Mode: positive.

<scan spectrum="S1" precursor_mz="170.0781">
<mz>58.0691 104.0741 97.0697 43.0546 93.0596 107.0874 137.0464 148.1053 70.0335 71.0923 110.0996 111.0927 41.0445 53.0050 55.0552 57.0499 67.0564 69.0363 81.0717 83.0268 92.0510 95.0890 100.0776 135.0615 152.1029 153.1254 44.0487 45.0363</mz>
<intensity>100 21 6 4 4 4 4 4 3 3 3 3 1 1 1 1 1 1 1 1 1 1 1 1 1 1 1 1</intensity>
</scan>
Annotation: Tentative composition C6H13NNaO3+. This ion alone may not settle the call. Some main peaks are unassigned, so the spectrum may be mixed. Elutes at 275 s.

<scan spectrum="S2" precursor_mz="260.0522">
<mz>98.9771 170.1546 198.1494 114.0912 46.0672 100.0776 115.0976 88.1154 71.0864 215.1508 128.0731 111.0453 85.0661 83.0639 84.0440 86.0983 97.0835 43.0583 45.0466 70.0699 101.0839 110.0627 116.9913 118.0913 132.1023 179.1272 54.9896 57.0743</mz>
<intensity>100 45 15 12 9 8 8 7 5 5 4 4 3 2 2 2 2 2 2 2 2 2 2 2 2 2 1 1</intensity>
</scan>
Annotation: No annotation. The spectrum may be mixed. Elutes at 275 s.

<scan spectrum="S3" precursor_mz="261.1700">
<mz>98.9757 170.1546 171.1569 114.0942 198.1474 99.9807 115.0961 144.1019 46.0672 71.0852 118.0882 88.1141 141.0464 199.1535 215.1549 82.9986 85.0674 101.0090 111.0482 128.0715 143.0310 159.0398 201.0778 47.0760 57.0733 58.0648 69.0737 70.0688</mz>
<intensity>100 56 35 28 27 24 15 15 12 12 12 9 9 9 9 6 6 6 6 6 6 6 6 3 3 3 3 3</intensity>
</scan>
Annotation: Fragments with one fitting formula: 88.1141 C5H14N+, 71.0852 C5H11+. Elutes at 275 s.

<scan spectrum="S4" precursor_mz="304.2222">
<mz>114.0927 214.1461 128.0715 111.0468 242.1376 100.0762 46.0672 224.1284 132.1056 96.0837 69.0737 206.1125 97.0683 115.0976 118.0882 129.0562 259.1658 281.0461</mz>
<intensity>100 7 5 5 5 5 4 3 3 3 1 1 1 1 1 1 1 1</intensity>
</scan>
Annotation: Tentative composition C14H30N3O4+. (p = 0.54). Elutes at 275 s.
Peak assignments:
- m/z 100.0762 C5H10NO+
- m/z 114.0927 C6H12NO+
- m/z 128.0715 C6H10NO2+
- m/z 214.1461 C11H20NO3+ (C3H10N2O lost)

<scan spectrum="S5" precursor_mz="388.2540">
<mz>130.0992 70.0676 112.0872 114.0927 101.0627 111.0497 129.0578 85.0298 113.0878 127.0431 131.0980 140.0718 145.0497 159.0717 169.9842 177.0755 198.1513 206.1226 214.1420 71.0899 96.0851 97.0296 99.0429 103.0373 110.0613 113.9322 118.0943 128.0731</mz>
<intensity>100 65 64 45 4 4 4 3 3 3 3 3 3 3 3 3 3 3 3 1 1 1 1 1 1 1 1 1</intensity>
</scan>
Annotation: Tentative composition C17H34N5O5+. The call may need more than this one scan. (p = 0.53). Elutes at 275 s.
Peak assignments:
- m/z 112.0872 C5H10N3+
- m/z 114.0927 C6H12NO+
- m/z 130.0992 C5H12N3O+
Ranked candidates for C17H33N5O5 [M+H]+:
- glutaminylleucyllysine, CC(C)CC(NC(=O)C(N)CCC(N)=O)C(=O)NC(CCCCN)C(=O)O, p=0.09
- glutaminylisoleucyllysine, CCC(C)C(NC(=O)C(N)CCC(N)=O)C(=O)NC(CCCCN)C(=O)O, p=0.07
- not listed, p=0.84

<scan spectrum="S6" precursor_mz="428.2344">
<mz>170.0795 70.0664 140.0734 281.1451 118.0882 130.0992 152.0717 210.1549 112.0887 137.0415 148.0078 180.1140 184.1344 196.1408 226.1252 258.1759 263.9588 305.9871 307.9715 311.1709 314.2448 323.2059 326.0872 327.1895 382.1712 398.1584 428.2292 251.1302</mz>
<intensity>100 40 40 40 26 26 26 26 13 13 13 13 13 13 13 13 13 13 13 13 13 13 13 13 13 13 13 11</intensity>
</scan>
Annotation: Fragments with one fitting formula: 118.0882 C5H12NO2+, 70.0664 C4H8N+. Commonly read as 70.0664 (proline immonium), though other structures fit. Elutes at 275 s.

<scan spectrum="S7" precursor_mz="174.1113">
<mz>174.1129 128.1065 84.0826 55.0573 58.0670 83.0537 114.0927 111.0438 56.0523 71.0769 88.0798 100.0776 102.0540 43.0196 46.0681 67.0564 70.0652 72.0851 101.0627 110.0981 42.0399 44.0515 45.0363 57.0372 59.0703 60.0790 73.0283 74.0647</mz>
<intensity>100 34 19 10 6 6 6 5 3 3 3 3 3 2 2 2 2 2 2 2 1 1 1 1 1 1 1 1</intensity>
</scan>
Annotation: C8H16NO3+; most likely C8H15NO3 as [M+H]+. No structure assigned. (p = 0.74). Elutes at 275 s.
Peak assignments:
- m/z 43.0196 C2H3O+
- m/z 58.0670 C3H8N+
- m/z 70.0652 C4H8N+
- m/z 84.0826 C5H10N+ (C3H6O3 lost)
- m/z 100.0776 C5H10NO+ (C3H6O2 lost)
- m/z 110.0981 C7H12N+ (CH2O2 + H2O lost)
- m/z 111.0438 C6H7O2+ (C2H9NO lost)
- m/z 114.0927 C6H12NO+ (C2H4O2 lost)
- m/z 128.1065 C7H14NO+ (CH2O2 lost)
- m/z 174.1129 C8H16NO3+ precursor

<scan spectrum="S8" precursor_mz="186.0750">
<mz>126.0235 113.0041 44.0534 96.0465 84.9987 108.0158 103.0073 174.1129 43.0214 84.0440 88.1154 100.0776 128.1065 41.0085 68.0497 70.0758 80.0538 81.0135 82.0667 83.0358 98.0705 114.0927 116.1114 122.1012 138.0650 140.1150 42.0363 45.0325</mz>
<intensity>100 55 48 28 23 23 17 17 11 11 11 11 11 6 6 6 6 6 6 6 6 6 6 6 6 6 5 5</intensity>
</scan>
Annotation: Composition C8H12NO4+; not identified further. This ion alone may not settle the call. Some main peaks are unassigned, so the spectrum may be mixed. Elutes at 275 s.

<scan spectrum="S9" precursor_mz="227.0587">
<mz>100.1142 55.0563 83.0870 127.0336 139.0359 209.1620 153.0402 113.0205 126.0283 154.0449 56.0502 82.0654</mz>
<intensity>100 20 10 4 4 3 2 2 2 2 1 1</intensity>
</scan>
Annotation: Fragments with one fitting formula: 83.0870 C6H11+. The spectrum may be mixed. Elutes at 275 s.

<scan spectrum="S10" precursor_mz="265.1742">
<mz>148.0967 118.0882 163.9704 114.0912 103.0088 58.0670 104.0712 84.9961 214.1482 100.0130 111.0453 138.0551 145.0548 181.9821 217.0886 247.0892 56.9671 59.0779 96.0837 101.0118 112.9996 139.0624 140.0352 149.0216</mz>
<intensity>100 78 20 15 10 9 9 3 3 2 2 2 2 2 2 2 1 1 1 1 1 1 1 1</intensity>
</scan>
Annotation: Candidate ion formulas, none certain: C11H25N2O5+ 0.27. Fragments with one fitting formula: 148.0967 C6H14NO3+, 104.0712 C4H10NO2+, 58.0670 C3H8N+. Elutes at 275 s.

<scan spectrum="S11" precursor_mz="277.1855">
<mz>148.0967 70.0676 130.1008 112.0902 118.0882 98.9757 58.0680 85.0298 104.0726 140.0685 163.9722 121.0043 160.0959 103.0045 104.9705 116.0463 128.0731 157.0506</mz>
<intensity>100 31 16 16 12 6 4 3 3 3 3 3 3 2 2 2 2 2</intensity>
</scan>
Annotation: Fragments with one fitting formula: 148.0967 C6H14NO3+. Elutes at 276 s.

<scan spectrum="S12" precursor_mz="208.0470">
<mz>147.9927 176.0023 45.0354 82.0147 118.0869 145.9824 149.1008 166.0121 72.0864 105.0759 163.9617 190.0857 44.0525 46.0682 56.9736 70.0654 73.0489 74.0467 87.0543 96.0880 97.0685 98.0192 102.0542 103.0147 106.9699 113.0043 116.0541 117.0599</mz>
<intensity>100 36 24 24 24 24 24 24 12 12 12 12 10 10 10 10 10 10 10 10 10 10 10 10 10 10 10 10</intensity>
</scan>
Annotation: Fragments with one fitting formula: 102.0542 C4H8NO2+, 70.0654 C4H8N+, 45.0354 C2H5O+. Elutes at 276 s.

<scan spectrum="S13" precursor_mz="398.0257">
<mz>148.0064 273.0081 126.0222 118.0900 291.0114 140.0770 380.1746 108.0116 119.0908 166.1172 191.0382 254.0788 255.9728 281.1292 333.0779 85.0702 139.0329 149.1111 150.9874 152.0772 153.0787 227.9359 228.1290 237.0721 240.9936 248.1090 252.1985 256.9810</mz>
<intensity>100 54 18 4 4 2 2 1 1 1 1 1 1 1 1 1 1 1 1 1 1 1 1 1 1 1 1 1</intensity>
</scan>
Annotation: Candidate ion formulas, none certain: C15H13FN3O5S2+ 0.22. Elutes at 276 s.

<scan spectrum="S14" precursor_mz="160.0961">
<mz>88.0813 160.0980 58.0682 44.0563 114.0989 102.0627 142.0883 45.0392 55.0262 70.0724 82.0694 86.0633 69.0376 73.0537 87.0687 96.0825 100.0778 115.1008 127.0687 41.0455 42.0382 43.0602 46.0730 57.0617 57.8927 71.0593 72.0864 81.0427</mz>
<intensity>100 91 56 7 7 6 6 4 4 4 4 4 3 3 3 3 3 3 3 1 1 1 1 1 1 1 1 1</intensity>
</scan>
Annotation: Tentative composition C7H14NO3+. The call may need more than this one scan. Some main peaks are unassigned, so the spectrum may be mixed. Elutes at 277 s.

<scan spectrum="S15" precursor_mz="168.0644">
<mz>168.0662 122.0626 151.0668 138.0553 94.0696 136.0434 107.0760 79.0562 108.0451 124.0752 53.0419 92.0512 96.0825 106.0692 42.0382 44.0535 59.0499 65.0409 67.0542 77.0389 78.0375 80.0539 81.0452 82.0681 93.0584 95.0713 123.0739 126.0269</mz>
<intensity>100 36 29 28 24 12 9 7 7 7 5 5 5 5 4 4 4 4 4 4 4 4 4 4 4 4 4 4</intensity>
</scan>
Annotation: C8H10NO3+; most likely C8H9NO3 as [M+H]+. No structure assigned. Elutes at 277 s.

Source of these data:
Organism: Haliotis discus hannai
Mass spectrometer: ABI Sciex 5600 TripleTOF
Sample metadata: material: hepatopancreas; method: positive ion mode, HILIC; treatment: 31 °C acute heat for 3 hours; acclimation: 30 °C for 62 days; chromatography: HILIC; Acquity UPLC BEH Amide (100 x 2.1mm, 1.7µm); heat exposure: group H exposure to 31°C for 3hours
Project: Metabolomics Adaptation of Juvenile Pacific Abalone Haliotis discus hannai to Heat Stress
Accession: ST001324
